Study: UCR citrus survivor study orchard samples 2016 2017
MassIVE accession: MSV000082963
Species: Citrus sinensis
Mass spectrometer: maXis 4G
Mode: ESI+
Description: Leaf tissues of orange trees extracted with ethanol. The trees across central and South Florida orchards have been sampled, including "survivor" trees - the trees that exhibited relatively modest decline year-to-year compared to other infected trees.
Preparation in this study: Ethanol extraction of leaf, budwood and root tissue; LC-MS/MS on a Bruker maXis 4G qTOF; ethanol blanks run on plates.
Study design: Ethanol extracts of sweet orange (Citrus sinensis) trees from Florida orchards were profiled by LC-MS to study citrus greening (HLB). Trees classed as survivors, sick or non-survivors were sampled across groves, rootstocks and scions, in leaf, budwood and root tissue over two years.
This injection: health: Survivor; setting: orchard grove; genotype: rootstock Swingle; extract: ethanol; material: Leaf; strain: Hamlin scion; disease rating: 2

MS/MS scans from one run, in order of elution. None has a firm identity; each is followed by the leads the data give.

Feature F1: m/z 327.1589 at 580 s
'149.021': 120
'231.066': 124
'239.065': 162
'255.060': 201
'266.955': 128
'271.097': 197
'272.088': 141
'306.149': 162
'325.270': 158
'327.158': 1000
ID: Ion formula probably C20H23O4+.

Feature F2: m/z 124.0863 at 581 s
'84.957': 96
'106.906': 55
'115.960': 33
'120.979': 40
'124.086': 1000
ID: Ion formula probably C6H10N3+. A better scan would help confirm this.

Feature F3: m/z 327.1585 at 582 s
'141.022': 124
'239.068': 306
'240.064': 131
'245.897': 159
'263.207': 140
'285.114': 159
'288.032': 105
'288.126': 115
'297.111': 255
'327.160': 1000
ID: Ion formula probably C20H23O4+.

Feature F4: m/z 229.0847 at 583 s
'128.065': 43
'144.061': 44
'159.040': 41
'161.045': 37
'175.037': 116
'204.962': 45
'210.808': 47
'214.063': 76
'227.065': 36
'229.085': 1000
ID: Ion formula probably C14H13O3+.

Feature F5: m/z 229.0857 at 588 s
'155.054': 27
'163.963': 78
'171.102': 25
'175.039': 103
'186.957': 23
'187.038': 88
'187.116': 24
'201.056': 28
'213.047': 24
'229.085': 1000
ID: Ion formula C14H13O3+; adduct and structure open.

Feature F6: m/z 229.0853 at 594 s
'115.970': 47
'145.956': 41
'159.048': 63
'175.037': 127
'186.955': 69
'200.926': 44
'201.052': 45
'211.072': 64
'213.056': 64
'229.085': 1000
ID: Ion formula C14H13O3+; adduct and structure open. A better scan would help confirm this.

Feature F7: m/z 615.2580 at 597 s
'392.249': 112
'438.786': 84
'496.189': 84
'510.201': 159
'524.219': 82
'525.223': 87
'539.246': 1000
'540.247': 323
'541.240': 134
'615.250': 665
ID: Ion formula probably C34H40NaO9+. A better scan would help confirm this.
Assigned peaks: m/z 615.250 C34H40NaO9+ (precursor); m/z 539.246 C34H35O6+

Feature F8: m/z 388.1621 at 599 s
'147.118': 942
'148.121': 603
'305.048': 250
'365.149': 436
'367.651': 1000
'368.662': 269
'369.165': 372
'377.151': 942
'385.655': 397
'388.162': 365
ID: Small ions: 147.118 C11H15+.

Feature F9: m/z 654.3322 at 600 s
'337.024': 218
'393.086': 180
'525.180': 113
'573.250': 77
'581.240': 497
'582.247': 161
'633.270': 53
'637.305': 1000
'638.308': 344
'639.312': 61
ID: Ion formula probably C33H54NO8P2+. This spectrum alone may not be enough to confirm it.
Structure candidates for C33H50O8P2 [M+NH4]+, most likely first: CC(C)(C)c1ccc(OP2(=O)OCC3(CO2)COP(=O)(Oc2ccc(C(C)(C)C)cc2C(C)(C)C)OC3)c(C(C)(C)C)c1, p=30%; none of these, p=70%
Assigned peaks: m/z 637.305 C33H51O8P2+; m/z 581.240 C29H43O8P2+; m/z 573.250 C31H43O6P2+; m/z 525.180 C25H35O8P2+; m/z 393.086 C15H23O8P2+

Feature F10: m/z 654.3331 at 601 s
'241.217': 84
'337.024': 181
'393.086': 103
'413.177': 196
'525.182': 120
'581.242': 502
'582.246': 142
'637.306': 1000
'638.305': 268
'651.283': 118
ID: Ion formula probably C33H54NO8P2+. This spectrum alone may not be enough to confirm it.
Assigned peaks: m/z 638.305 C32H50NO8P2+; m/z 637.306 C33H51O8P2+; m/z 581.242 C29H43O8P2+; m/z 525.182 C25H35O8P2+; m/z 393.086 C15H23O8P2+; m/z 241.217 C15H29O2+

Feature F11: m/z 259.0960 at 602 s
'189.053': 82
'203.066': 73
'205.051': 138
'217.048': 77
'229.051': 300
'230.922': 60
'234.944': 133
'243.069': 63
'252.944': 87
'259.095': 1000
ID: Ion formula C15H15O4+; adduct and structure open.

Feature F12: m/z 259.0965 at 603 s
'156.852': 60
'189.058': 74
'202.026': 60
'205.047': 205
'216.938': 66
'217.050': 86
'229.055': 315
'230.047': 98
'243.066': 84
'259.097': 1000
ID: C15H15O4+; most likely C15H14O4 as [M+H]+. No structure assigned.

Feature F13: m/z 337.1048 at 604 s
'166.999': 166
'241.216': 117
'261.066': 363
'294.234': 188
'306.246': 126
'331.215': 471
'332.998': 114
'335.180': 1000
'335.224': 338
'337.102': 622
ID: Ion formula probably C18H18NaO5+. A better scan would help confirm this. Some main peaks are unassigned, so the spectrum may be mixed.

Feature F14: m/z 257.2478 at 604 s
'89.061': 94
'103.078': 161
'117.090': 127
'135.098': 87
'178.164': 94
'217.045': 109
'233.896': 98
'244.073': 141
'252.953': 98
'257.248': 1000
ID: Ion formula probably C16H33O2+.

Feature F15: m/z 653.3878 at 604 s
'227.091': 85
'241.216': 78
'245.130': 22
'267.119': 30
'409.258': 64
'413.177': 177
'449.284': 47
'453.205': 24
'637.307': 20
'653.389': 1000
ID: C33H58NaO11+; most likely C33H58O11 as [M+Na]+. No structure assigned.
Assigned peaks: m/z 653.389 C33H58NaO11+ (precursor); m/z 453.205 C21H34NaO9+; m/z 449.284 C24H42NaO6+; m/z 241.216 C15H29O2+

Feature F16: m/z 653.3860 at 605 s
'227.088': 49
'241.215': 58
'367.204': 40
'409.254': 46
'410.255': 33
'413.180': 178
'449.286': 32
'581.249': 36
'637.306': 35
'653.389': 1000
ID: C33H58NaO11+; most likely C33H58O11 as [M+Na]+. No structure assigned. A better scan would help confirm this.
Assigned peaks: m/z 653.389 C33H58NaO11+ (precursor); m/z 409.254 C21H38NaO6+; m/z 241.215 C15H29O2+; m/z 227.088 C9H16NaO5+

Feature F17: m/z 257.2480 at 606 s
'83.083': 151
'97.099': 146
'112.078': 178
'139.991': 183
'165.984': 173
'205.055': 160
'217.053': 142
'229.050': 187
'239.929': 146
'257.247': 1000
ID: Ion formula probably C16H33O2+. Some main peaks are unassigned, so the spectrum may be mixed.

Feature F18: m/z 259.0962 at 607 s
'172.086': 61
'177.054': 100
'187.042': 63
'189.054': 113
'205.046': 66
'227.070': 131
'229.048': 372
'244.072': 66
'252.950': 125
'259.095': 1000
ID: Ion formula C15H15O4+; adduct and structure open.

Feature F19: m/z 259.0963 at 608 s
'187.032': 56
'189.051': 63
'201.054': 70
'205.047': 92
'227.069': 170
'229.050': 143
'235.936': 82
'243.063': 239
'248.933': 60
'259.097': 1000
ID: Ion formula C15H15O4+; adduct and structure open.

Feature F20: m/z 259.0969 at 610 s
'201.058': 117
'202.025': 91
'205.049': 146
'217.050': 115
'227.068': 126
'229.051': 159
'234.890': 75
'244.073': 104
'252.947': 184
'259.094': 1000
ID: Ion formula C15H15O4+; adduct and structure open.

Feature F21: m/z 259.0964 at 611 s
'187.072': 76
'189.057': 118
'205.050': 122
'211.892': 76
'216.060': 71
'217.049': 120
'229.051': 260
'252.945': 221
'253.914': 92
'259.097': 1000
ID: C15H15O4+; most likely C15H14O4 as [M+H]+. No structure assigned.

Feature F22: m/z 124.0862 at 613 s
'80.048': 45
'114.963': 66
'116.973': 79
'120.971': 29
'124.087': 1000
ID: Ion formula C6H10N3+; adduct and structure open. A better scan would help confirm this.

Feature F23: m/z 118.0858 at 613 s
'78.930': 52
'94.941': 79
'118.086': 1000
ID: Ion formula probably C5H12NO2+. A better scan would help confirm this.

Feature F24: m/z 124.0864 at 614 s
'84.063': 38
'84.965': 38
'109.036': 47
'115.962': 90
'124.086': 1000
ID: Ion formula probably C6H10N3+. A better scan would help confirm this.

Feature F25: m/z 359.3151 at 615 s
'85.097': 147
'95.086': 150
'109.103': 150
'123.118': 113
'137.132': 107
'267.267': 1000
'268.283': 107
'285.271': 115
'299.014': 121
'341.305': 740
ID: Ion formula C21H43O4+; adduct and structure open. A better scan would help confirm this.
Assigned peaks: m/z 341.305 C21H41O3+; m/z 267.267 C18H35O+; m/z 137.132 C10H17+; m/z 95.086 C7H11+

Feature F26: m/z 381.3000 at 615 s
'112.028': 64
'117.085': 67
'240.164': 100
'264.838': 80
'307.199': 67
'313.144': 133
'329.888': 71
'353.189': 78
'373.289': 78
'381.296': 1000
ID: Ion formula probably C23H41O4+. A better scan would help confirm this.

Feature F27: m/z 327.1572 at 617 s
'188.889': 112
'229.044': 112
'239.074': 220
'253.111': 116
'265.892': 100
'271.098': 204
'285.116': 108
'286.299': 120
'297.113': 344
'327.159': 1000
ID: Ion formula probably C20H23O4+. A better scan would help confirm this.

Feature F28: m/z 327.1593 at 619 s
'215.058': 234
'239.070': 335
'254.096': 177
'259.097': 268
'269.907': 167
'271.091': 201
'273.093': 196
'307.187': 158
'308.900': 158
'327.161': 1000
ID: Ion formula probably C20H23O4+. Some main peaks are unassigned, so the spectrum may be mixed.

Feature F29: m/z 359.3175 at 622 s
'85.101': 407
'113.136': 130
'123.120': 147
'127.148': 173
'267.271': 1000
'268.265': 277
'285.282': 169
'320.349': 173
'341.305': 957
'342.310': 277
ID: Ion formula probably C21H43O4+.

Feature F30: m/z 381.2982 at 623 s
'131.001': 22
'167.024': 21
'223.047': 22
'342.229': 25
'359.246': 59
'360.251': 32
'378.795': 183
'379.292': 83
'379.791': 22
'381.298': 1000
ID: Ion formula C21H42NaO4+; adduct and structure open. This ion alone may not settle the call.

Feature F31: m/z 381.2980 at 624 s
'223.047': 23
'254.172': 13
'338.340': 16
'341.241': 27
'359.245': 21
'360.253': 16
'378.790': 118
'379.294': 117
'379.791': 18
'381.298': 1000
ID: Ion formula C21H42NaO4+; adduct and structure open. This ion alone may not settle the call.

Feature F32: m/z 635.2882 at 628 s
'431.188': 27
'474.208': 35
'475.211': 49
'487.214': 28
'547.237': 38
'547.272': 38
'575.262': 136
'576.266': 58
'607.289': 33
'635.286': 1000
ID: C37H39N4O6+; most likely C37H38N4O6 as [M+H]+. No structure assigned. Likely class: Tetrapyrroles and derivatives. A better scan would help confirm this.
Assigned peaks: m/z 635.286 C37H39N4O6+ (precursor); m/z 607.289 C36H39N4O5+; m/z 575.262 C35H35N4O4+; m/z 547.272 C34H35N4O3+; m/z 547.237 C33H31N4O4+; m/z 474.208 C32H28NO3+

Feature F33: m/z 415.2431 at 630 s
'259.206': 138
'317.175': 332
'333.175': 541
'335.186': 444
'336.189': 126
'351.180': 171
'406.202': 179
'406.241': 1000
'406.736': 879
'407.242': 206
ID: Unassigned.

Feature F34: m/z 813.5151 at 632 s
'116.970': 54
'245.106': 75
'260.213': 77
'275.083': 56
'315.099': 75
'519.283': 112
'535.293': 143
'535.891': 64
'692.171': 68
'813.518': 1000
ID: Not annotated.
